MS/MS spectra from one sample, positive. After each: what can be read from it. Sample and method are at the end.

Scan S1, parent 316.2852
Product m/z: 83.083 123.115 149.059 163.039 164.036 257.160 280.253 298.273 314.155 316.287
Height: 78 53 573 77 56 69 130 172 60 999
Tentative composition C18H38NO3+. RT = 359 s

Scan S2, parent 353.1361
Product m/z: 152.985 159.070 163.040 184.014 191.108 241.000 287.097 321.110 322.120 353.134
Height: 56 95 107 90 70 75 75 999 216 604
annotation: - - [C9H7O3+ (loss of C10H15NaO2)] - [C12H15O2+ (loss of C7H7NaO3)] - - [C18H18NaO4+ (loss of CH4O)] - [precursor]
Tentative composition C19H22NaO5+. RT = 360 s

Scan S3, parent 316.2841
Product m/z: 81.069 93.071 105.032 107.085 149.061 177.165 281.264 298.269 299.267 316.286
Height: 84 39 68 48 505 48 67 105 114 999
Tentative composition C18H38NO3+. This scan alone may not settle the call. RT = 360 s

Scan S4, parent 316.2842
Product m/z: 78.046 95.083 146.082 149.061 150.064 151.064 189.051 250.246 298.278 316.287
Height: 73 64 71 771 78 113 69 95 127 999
Composition C18H38NO3+; not identified further. This scan alone may not settle the call. RT = 361 s

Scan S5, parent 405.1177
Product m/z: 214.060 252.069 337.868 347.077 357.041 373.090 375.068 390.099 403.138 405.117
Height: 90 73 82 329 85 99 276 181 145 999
Composition C20H21O9+; not identified further. This scan alone may not settle the call. RT = 362 s

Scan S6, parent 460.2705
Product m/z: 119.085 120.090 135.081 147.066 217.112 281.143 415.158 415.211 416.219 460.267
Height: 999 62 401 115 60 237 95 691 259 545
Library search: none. No formula scored well. Precursor loses C2H7N to 415.211. Fragments with one fitting formula: 135.081 C9H11O+, 119.085 C9H11+. RT = 364 s

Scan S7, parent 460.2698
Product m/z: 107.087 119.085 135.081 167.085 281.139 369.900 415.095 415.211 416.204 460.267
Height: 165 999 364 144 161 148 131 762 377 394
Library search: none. No formula scored well. Precursor loses C2H7N to 415.211. Fragments with one fitting formula: 135.081 C9H11O+, 119.085 C9H11+. RT = 367 s

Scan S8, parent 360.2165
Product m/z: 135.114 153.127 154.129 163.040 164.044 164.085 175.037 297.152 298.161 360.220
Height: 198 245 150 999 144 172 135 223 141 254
Tentative composition C21H30NO4+. RT = 367 s

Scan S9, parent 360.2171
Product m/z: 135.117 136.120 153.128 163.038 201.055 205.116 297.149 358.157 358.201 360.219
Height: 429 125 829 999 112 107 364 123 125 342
annotation: [C10H15+] - [C10H17O+] - [C12H9O3+ (loss of C9H21NO)] - [C19H21O3+ (loss of C2H9NO)] - - [precursor]
Tentative composition C21H30NO4+. RT = 372 s

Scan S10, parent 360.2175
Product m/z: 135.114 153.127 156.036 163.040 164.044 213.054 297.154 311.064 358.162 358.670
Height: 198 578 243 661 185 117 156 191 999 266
Tentative composition C21H30NO4+. Some main peaks are unassigned, so the spectrum may be mixed. RT = 372 s

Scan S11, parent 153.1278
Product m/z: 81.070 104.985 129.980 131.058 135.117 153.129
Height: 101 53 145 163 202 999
C10H17O+; most likely C10H16O as [M+H]+. No structure assigned. RT = 372 s

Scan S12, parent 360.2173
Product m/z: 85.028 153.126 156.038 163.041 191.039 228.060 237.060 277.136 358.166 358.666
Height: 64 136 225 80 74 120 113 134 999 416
Tentative composition C21H30NO4+. This scan alone may not settle the call. Some main peaks are unassigned, so the spectrum may be mixed. RT = 374 s

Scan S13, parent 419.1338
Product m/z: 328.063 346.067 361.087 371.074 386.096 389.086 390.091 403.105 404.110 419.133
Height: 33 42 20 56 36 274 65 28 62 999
annotation: - - - - - [C19H17O9+ (loss of C2H6)] - [C20H19O9+ (loss of CH4)] [C20H20O9+•] [precursor]
C21H23O9+; most likely C21H22O9 as [M+H]+. No structure assigned. Class: Flavonoids. This scan alone may not settle the call. RT = 376 s.
Ranked candidates for C21H22O9 [M+H]+: Natsudaidain, COc1ccc(-c2oc3c(OC)c(OC)c(OC)c(OC)c3c(=O)c2O)cc1OC, p=6%; 8-Hydroxy-3,5,7,3',4',5'-hexamethoxyflavone, COc1cc(-c2oc3c(O)c(OC)cc(OC)c3c(=O)c2OC)cc(OC)c1OC, p=4%; not listed, p=90%

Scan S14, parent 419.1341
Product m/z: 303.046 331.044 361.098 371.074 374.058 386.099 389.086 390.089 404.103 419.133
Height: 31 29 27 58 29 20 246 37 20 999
annotation: - [C16H11O8+ (loss of C5H12O)] - - - - [C19H17O9+ (loss of C2H6)] - - [precursor]
C21H23O9+; most likely C21H22O9 as [M+H]+. No structure assigned. Class: Flavonoids. This scan alone may not settle the call. RT = 378 s.
Ranked candidates for C21H22O9 [M+H]+: Natsudaidain, COc1ccc(-c2oc3c(OC)c(OC)c(OC)c(OC)c3c(=O)c2O)cc1OC, p=18%; 4'-Hydroxy-3,5,6,7,3',5'-hexamethoxyflavone, COc1cc(-c2oc3cc(OC)c(OC)c(OC)c3c(=O)c2OC)cc(OC)c1O, p=3%; 8-Hydroxy-3,5,7,3',4',5'-hexamethoxyflavone, COc1cc(-c2oc3c(O)c(OC)cc(OC)c3c(=O)c2OC)cc(OC)c1OC, p=3%; not listed, p=76%

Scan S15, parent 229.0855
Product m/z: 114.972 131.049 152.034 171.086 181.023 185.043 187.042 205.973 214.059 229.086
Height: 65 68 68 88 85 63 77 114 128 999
Composition C14H13O3+; not identified further. This scan alone may not settle the call. RT = 379 s

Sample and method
Organism or sample type: Citrus sinensis
Acquired on: maXis 4G
Preparation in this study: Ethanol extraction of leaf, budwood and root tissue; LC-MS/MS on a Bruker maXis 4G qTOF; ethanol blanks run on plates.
This injection: setting: orchard grove; genotype: rootstock 897 (Cleo x Flying Dragon Trifoliate); extract: ethanol; disease rating: 4; strain: Ruby Red scion; material: Budwood; health: Sick
Dataset: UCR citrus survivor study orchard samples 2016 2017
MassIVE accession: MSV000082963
